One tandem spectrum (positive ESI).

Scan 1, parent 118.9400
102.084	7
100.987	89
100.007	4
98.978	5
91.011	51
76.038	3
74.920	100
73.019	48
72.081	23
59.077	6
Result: Reads as inorganic or metal-containing ion. A better scan would help confirm this. It comes off at 430 s.

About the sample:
Species: Homo sapiens
Mass spectrometer: LTQ Orbitrap Velos (Thermo Scientific)
Preparation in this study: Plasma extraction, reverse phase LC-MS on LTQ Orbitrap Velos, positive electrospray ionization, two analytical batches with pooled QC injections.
Material: maternal plasma
Data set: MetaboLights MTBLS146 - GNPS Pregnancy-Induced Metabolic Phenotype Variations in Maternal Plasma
